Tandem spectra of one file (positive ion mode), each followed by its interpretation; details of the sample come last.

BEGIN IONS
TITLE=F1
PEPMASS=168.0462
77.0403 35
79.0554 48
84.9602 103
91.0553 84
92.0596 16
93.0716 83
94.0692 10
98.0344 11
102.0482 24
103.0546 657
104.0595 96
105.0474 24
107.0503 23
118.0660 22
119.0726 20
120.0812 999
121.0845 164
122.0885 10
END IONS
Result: Fragments with one fitting formula: 120.0812 C8H10N+, 103.0546 C8H7+. Possible markers: 120.0812 (phenylalanine immonium). Observed at 27 s.

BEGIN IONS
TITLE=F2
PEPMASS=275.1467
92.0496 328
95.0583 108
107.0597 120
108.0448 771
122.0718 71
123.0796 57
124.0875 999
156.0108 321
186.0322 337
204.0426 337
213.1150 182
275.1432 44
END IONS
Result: Fragments with one fitting formula: 108.0448 C6H6NO+, 92.0496 C6H6N+. Observed at 180 s.

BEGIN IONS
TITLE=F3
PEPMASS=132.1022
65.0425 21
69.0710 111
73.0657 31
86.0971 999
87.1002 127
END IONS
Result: [M+H]+ of C6H13NO2; a weak lead is Leucine, CC(C)CC(N)C(=O)O or something close to it. Likely class: Carboxylic acids and derivatives. Observed at 22 s.
Ranked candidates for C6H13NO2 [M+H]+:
- 0.56 Leucine, CC(C)CC(N)C(=O)O
- 0.08 Isoleucine, CCC(C)C(N)C(=O)O
- 0.36 not listed
Annotated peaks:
- 69.0710 = C5H9+ (CH5NO2 lost)
- 86.0971 = C5H12N+ (CH2O2 lost)

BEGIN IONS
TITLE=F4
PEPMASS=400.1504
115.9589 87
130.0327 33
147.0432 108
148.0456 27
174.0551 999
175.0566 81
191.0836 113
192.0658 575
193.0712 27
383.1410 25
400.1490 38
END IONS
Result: Best ion formula, uncertain: C20H22N3O6+. Observed at 189 s.
Annotated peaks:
- 147.0432 = C7H5N3O+•
- 174.0551 = C10H8NO2+
- 192.0658 = C10H10NO3+
- 400.1490 = C20H22N3O6+ precursor

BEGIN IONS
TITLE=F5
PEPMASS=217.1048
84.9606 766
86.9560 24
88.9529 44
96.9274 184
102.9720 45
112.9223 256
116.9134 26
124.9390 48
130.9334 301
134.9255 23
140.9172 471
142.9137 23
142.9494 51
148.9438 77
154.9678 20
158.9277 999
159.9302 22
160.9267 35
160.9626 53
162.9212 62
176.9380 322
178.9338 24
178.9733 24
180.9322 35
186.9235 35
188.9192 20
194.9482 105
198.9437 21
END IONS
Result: Reads as inorganic or metal-containing ion. Observed at 12 s.

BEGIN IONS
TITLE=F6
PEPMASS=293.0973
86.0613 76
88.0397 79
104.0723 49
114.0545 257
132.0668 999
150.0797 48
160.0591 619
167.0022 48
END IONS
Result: Likely EDTA, O=C(O)CN(CCN(CC(=O)O)CC(=O)O)CC(=O)O (C10H16N2O8, [M+H]+). Likely class: Carboxylic acids and derivatives. This scan alone may not settle the call. Observed at 49 s.
Ranked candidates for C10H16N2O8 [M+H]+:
- 0.84 EDTA, O=C(O)CN(CCN(CC(=O)O)CC(=O)O)CC(=O)O
- 0.16 not listed
Annotated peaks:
- 88.0397 = C3H6NO2+
- 114.0545 = C5H8NO2+
- 132.0668 = C5H10NO3+

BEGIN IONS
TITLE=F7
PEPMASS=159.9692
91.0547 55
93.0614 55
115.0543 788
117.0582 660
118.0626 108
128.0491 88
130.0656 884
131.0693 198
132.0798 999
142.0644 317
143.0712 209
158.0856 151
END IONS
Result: No annotation. Observed at 54 s.

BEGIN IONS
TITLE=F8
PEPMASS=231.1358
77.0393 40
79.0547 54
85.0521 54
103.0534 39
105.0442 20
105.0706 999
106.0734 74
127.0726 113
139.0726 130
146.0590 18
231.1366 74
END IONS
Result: C11H15N6+; most likely C11H14N6 as [M+H]+. No structure assigned. Likely class: Benzene and substituted derivatives. Observed at 213 s.
Ranked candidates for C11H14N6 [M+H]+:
- 0.50 2-N-[(2-methylphenyl)methyl]-1,3,5-triazine-2,4,6-triamine, Cc1ccccc1CNc1nc(N)nc(N)n1
- 0.04 2-N-[(4-methylphenyl)methyl]-1,3,5-triazine-2,4,6-triamine, Cc1ccc(CNc2nc(N)nc(N)n2)cc1
- 0.46 not listed
Annotated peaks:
- 79.0547 = C6H7+
- 231.1366 = C11H15N6+ precursor

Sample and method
Organism: Homo sapiens
Mass spectrometer: maXis
Preparation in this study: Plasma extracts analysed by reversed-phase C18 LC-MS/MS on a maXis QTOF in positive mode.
Sample metadata: material: blood plasma; method: C18 reversed phase, positive mode, maXis QTOF
Data set: ONR - Human-Plasma - QTOF
